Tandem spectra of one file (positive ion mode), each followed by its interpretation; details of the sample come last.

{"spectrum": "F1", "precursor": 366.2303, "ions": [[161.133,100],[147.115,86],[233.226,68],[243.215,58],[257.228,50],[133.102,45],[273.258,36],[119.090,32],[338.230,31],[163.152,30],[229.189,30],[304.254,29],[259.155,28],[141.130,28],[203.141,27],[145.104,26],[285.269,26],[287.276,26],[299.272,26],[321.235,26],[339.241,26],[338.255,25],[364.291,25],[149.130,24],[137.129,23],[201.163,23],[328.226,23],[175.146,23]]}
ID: Tentative composition C20H32NO5+. It comes off at 707 s.

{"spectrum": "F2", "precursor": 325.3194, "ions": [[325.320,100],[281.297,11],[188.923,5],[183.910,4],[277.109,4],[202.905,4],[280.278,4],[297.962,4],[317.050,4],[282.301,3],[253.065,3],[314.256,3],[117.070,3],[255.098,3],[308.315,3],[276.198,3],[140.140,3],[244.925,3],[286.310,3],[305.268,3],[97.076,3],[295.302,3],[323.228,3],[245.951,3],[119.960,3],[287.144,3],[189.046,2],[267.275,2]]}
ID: By mass alone: 97.076 C5H9N2+. It comes off at 539 s.

{"spectrum": "F3", "precursor": 230.1732, "ions": [[212.163,100,"C12H22NO2+ loss of H2O"],[194.154,28,"C12H20NO+ loss of 2 H2O"],[166.158,21,"C11H20N+ loss of CH2O2 + H2O"],[184.169,20,"C11H22NO+ loss of CH2O2"],[149.131,15,"C11H17+ loss of CH7NO3"],[213.166,15],[177.127,12,"C12H17O+ loss of 2 H2O + NH3"],[167.140,10],[163.946,8],[181.055,8],[116.971,8],[175.108,8],[107.084,8,"C8H11+"],[125.133,8,"C9H17+"],[214.167,7],[213.141,7],[215.144,7],[195.141,6],[195.170,6],[159.118,6,"C12H15+ loss of H9NO3"],[184.120,6],[128.105,6,"C7H14NO+"],[100.932,6],[185.167,5],[206.956,5],[158.959,5],[225.098,5],[204.966,5]]}
ID: Composition C12H24NO3+; not identified further. This scan alone may not settle the call. It comes off at 328 s.

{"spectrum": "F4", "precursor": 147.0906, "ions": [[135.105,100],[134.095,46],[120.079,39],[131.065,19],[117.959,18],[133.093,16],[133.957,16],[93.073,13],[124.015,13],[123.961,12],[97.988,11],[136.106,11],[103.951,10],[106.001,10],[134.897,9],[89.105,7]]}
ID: Neutral losses: HCN to 120.079. It comes off at 729 s.

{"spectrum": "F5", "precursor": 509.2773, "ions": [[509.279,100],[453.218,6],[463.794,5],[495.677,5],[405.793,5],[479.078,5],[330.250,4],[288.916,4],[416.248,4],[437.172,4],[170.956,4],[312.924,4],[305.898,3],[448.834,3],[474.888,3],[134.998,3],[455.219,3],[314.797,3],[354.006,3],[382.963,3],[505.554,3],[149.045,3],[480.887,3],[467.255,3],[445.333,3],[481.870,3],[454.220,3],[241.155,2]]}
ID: Tentative composition C29H43NaO4P+. Another ion of the same compound would help confirm this. It comes off at 685 s.

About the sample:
Source: Streptococcus pneumoniae
Mass spectrometer: maXis
Run details: material: biofilm extract
Project: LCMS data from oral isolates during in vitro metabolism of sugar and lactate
